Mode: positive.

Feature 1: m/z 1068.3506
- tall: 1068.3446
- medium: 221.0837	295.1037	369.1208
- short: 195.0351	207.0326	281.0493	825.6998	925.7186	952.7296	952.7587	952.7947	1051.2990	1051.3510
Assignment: Reads as siloxane background ion. Confidence 0.95. tR 610 s.

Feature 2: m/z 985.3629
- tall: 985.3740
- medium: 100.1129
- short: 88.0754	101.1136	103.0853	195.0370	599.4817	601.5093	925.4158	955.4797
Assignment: By mass alone: 100.1129 C6H14N+, 88.0754 C4H10NO+. Formula: undetermined. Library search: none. tR 632 s.

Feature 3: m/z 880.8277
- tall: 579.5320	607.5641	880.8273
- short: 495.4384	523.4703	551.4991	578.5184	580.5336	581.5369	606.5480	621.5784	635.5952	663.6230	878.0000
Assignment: Best ion formula, uncertain: C55H108NO6+. The selected precursor is its M+2 isotope peak. tR 667 s.

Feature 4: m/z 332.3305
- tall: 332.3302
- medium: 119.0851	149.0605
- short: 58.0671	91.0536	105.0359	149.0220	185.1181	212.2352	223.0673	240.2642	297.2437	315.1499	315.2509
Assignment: Best ion formula, uncertain: C23H42N+. tR 672 s.

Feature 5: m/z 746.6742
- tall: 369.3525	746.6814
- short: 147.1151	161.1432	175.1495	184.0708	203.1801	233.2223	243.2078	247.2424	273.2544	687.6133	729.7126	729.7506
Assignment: Likely the lipid CE 24:4 (C51H84O2, [M+NH4]+). Confidence 0.73. tR 675 s.
Annotated peaks: 369.3525 C27H45+; 746.6814 C51H88NO2+ precursor

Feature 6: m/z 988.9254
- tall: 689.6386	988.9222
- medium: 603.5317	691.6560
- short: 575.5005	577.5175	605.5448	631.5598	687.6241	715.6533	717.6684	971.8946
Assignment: Best ion formula, uncertain: C63H122NO6+. This spectrum alone may not be enough to confirm it. tR 701 s.

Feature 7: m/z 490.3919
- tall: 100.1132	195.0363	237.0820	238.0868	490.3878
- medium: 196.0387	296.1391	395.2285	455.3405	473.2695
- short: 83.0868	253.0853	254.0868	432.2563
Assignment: By mass alone: 100.1132 C6H14N+, 83.0868 C6H11+. Formula candidates: C27H56NO4S+ 0.31. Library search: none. tR 707 s.

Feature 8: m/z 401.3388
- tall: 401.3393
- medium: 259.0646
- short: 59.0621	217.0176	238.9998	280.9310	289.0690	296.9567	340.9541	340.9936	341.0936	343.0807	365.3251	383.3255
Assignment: Formula: undetermined. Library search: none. tR 773 s.

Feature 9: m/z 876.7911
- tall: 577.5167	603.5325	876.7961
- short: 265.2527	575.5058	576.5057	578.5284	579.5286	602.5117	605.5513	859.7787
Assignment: Composition C55H104NO6+; not identified further. The selected precursor is its M+2 isotope peak. tR 801 s.

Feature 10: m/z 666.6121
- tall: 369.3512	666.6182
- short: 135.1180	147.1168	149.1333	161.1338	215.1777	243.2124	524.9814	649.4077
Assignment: Best ion formula, uncertain: C45H80NO2+. A better scan would help confirm this. Confidence 0.59. tR 836 s.
Annotated peaks: 369.3512 C27H45+; 666.6182 C45H80NO2+ precursor

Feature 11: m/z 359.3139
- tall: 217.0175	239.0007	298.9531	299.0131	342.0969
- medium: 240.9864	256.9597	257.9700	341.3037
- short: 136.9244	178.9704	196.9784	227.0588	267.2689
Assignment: Composition C21H43O4+; not identified further. A better scan would help confirm this. tR 921 s.

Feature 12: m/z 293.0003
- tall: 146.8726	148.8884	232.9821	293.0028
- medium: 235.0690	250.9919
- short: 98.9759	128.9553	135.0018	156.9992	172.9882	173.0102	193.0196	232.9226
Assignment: Reads as inorganic or metal-containing ion. Confidence 0.80. tR 939 s.

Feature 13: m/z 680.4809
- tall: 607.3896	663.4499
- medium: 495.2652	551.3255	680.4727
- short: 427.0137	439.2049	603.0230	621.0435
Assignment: Best ion formula, uncertain: C42H67NO4P+. Another ion of the same compound would help confirm this. tR 968 s.

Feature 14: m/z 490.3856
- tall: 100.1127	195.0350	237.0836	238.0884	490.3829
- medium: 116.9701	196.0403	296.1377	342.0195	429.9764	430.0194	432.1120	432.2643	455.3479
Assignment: By mass alone: 100.1127 C6H14N+. Formula: undetermined. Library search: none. tR 977 s.

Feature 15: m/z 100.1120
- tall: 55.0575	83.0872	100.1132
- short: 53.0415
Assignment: Composition C6H14N+; not identified further. tR 1004 s.

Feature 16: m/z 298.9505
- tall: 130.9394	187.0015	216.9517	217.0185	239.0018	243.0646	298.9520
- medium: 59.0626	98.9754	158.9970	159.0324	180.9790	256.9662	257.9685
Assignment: Reads as inorganic or metal-containing ion. Confidence 0.80. tR 1091 s.

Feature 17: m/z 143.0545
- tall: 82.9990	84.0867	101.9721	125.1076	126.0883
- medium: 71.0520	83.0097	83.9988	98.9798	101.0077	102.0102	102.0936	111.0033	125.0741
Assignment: Neutral losses: C3H6 to 101.0077. Formula: undetermined. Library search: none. tR 1098 s.

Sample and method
Species: Homo sapiens
Clinical group: bipolar disorder (type I)
Method: positive mode QTOF
Material: fasted plasma
Study: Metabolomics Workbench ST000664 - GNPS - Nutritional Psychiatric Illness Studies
